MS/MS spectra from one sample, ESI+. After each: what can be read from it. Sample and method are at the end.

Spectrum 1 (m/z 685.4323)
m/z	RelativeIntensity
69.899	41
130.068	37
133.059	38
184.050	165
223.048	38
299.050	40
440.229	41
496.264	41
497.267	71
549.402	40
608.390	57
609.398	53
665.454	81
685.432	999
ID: Ion formula probably C42H63NaO4P+. This ion alone may not settle the call. Eluted at 6.8 min.

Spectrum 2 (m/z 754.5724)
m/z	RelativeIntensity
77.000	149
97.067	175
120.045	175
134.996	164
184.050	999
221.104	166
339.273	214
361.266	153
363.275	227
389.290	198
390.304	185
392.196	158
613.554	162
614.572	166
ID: Tentatively the lipid PE O-38:4 (C43H80NO7P, [M+H]+). Eluted at 7.9 min.

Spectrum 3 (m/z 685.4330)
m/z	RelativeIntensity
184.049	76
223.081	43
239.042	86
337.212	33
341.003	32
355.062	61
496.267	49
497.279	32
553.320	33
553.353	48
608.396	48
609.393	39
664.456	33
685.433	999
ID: Ion formula probably C42H63NaO4P+. This ion alone may not settle the call. Eluted at 7.4 min.

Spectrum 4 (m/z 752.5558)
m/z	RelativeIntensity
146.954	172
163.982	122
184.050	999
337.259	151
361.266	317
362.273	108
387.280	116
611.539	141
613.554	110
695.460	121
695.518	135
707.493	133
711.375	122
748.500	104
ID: Formula candidates: C41H80NNaO7P+, score 0.31. Neutral losses: C2H8NO4P to 611.539. Eluted at 7.5 min.

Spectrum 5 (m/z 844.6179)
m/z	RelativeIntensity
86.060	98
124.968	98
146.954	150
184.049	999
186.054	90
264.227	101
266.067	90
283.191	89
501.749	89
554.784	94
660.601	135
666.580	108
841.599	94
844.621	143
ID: Fragments with one fitting formula: 86.060 C4H8NO+. Eluted at 7.8 min.

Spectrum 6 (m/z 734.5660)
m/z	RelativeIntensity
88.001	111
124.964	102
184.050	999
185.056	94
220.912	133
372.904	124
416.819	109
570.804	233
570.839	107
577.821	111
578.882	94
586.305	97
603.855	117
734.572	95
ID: Ion formula probably C40H81NO8P+. Eluted at 8.0 min.
Peak assignments: 734.572: C40H81NO8P+ precursor; 124.964: CH2O5P+

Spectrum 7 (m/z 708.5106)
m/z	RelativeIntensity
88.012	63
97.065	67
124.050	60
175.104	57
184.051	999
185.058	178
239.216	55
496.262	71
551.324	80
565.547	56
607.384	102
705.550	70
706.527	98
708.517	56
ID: Fragments with one fitting formula: 124.050 C5H6N3O+, 97.065 C6H9O+. Eluted at 7.4 min.

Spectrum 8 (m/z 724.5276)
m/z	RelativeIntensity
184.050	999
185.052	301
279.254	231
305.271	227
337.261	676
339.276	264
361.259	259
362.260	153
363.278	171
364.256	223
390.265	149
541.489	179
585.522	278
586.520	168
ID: Not annotated. Eluted at 7.8 min.

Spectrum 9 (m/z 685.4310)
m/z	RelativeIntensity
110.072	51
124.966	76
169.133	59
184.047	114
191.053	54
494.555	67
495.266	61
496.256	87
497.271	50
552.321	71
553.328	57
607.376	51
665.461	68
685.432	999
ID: Ion formula probably C42H63NaO4P+. This ion alone may not settle the call. Eluted at 6.9 min.

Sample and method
Mass spectrometer: maXis
Run type: blank
Method: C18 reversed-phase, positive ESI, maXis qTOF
Title: Cross Sectional CF Sputum Samples
Accession: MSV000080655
